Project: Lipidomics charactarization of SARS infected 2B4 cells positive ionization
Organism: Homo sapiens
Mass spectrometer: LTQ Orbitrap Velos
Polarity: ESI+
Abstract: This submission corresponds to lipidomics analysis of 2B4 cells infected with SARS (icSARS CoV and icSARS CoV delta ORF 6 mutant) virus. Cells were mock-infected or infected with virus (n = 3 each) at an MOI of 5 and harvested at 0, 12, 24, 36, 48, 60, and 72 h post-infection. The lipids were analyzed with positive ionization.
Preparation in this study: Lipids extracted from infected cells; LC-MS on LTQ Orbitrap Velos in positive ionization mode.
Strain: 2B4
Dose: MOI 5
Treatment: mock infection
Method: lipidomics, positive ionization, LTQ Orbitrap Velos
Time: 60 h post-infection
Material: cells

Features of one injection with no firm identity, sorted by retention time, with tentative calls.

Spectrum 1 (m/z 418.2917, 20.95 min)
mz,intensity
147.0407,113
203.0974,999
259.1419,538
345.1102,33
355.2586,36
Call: Ion formula C25H40NO4+; adduct and structure open. This scan alone may not settle the call. Some main peaks are unassigned, so the spectrum may be mixed.

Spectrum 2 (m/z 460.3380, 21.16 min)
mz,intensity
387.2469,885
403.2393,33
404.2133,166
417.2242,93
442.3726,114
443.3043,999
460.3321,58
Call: Best ion formula, uncertain: C28H46NO4+. This scan alone may not settle the call. Some main peaks are unassigned, so the spectrum may be mixed.

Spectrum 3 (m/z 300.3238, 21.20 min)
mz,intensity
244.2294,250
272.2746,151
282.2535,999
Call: Ion formula C19H42NO+; adduct and structure open. This scan alone may not settle the call. Some main peaks are unassigned, so the spectrum may be mixed.

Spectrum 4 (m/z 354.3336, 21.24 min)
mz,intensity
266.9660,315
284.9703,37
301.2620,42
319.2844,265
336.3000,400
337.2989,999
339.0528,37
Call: Best ion formula, uncertain: C22H44NO2+.

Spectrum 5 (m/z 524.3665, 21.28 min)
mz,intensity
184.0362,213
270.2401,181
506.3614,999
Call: Best ion formula, uncertain: C26H55NO7P+.

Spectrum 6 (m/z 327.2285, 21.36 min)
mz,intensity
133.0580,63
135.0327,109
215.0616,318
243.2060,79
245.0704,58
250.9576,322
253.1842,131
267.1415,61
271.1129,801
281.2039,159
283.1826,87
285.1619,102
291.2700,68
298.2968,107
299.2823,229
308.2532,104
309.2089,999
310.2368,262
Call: Ion formula C22H31O2+; adduct and structure open. This scan alone may not settle the call. Some main peaks are unassigned, so the spectrum may be mixed.

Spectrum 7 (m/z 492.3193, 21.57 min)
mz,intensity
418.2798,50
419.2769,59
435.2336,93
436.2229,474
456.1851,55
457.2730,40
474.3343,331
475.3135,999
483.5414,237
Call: Best ion formula, uncertain: C28H47NO4P+. Another ion of the same compound would help confirm this. Some main peaks are unassigned, so the spectrum may be mixed.

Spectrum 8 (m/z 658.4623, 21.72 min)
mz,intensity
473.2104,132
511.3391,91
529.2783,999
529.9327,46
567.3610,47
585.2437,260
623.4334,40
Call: Ion formula C39H64NO7+; adduct and structure open. This scan alone may not settle the call. Some main peaks are unassigned, so the spectrum may be mixed.

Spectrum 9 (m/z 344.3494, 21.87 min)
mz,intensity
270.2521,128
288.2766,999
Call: Ion formula C21H46NO2+; adduct and structure open. This scan alone may not settle the call. Some main peaks are unassigned, so the spectrum may be mixed.

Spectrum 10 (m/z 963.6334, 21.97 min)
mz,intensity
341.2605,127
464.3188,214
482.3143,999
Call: Ion formula C46H97N2O14P2+; adduct and structure open. This scan alone may not settle the call. Confidence 0.95.

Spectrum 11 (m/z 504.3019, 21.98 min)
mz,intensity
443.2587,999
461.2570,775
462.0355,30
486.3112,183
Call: Ion formula C23H48NNaO7P+; adduct and structure open. This scan alone may not settle the call. Some main peaks are unassigned, so the spectrum may be mixed.

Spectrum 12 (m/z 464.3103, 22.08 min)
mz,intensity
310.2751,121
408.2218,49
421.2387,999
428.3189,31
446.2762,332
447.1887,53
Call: Ion formula C23H47NO6P+; adduct and structure open. This scan alone may not settle the call. Some main peaks are unassigned, so the spectrum may be mixed.

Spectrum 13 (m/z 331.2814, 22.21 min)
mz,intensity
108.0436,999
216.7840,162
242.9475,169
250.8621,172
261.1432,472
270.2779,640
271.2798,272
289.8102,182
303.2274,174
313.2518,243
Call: Ion formula C19H39O4+; adduct and structure open. This scan alone may not settle the call.

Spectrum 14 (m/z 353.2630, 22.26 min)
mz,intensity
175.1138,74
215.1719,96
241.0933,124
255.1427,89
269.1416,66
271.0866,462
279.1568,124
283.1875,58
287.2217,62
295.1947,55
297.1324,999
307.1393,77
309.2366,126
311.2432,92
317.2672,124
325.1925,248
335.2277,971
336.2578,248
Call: Best ion formula, uncertain: C19H38NaO4+. Another ion of the same compound would help confirm this. Some main peaks are unassigned, so the spectrum may be mixed.

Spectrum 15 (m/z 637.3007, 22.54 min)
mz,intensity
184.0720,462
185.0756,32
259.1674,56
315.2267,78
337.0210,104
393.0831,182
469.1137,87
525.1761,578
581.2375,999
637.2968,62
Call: Neutral losses: C4H8 to 581.2375. Ranked ion formulas (unconfirmed): C28H46N4NaO11+ (score 0.28, explains 97%).
